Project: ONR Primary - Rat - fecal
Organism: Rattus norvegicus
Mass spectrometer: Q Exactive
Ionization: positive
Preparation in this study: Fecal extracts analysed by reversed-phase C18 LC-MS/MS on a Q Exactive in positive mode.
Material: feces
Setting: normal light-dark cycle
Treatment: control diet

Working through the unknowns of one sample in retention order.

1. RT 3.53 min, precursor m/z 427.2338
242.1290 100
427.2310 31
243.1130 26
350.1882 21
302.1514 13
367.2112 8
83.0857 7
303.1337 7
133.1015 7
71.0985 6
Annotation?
Fragments with one fitting formula: 133.1015 C10H13+, 83.0857 C6H11+. Tentative formulas, best first: C23H31N4O4+ 0.34. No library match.

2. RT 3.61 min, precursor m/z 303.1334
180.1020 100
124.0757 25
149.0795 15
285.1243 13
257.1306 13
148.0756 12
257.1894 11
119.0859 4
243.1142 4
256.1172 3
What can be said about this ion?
Neutral losses: H2O to 285.1243. Best ion formula, uncertain: C16H19N2O4+. The call may need more than this one scan.

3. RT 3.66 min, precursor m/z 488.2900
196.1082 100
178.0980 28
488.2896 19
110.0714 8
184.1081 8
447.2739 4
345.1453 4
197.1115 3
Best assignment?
Fragments with one fitting formula: 110.0714 C5H8N3+. Tentative formulas, best first: C22H42N5O5S+ 0.16. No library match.

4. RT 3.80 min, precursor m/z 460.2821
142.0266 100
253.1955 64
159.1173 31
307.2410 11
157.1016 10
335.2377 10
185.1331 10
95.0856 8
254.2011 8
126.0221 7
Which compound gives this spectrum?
Fragments with one fitting formula: 159.1173 C12H15+, 157.1016 C12H13+, 95.0856 C7H11+. No formula scored well. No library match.

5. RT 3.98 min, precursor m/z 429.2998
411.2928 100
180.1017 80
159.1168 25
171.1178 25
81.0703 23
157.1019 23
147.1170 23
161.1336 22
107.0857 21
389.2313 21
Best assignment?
Fragments: 171.1178 C13H15+, 159.1168 C12H15+, 81.0703 C6H9+. Ion formula C27H41O4+; adduct and structure open.

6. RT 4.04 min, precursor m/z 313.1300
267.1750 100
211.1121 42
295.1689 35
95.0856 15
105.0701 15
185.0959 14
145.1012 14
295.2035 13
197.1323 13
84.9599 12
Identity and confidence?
Fragments with one fitting formula: 145.1012 C11H13+, 105.0701 C8H9+, 95.0856 C7H11+. No formula scored well. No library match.

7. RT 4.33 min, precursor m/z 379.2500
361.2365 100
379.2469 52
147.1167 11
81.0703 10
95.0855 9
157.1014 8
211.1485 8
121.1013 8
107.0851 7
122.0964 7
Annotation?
Fragments with one fitting formula: 157.1014 C12H13+, 147.1167 C11H15+, 121.1013 C9H13+, 95.0855 C7H11+, 81.0703 C6H9+. No formula scored well. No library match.

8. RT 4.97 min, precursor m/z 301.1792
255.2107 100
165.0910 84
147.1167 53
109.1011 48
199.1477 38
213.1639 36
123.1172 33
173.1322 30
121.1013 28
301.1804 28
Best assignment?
Main product ions: 213.1639 C16H21+, 199.1477 C15H19+, 165.0910 C10H13O2+, 147.1167 C11H15+, 123.1172 C9H15+, 109.1011 C8H13+. Ion formula C19H25O3+; adduct and structure open.

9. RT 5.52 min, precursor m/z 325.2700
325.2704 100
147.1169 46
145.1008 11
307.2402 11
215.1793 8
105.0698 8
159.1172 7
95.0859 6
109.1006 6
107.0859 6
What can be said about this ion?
Fragments with one fitting formula: 109.1006 C8H13+, 107.0859 C8H11+, 105.0698 C8H9+, 95.0859 C7H11+. No formula scored well. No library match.

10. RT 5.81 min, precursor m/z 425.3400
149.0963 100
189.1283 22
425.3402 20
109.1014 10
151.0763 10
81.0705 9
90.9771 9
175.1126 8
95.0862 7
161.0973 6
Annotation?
Assigned ions: 189.1283 C13H17O+, 149.0963 C10H13O+. Tentatively alpha-Tocotrienol, CC(C)=CCCC(C)=CCCC(C)=CCCC1(C)CCc2c(C)c(O)c(C)c(C)c2O1 (C29H44O2, [M+H]+). Likely class: Prenol lipids.
Candidates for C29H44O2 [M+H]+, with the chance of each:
  62% alpha-Tocotrienol, CC(C)=CCCC(C)=CCCC(C)=CCCC1(C)CCc2c(C)c(O)c(C)c(C)c2O1
  38% not listed

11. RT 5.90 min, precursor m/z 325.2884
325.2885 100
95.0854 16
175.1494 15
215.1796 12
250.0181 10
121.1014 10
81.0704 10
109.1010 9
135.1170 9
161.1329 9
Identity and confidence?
Fragments: 215.1796 C16H23+, 135.1170 C10H15+, 121.1014 C9H13+, 109.1010 C8H13+, 95.0854 C7H11+, 81.0704 C6H9+. Best ion formula, uncertain: C24H37+.

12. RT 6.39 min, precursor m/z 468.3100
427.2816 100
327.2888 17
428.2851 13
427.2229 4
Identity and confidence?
Tentative formulas, best first: C22H47NO7P+ 0.15. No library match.

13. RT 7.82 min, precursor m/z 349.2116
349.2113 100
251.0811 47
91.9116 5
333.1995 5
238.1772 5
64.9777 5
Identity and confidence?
Best ion formula, uncertain: C19H29N2O4+.

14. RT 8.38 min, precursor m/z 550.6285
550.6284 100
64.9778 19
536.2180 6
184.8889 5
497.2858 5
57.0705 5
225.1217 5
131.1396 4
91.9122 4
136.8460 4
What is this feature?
Best ion formula, uncertain: C38H80N+.
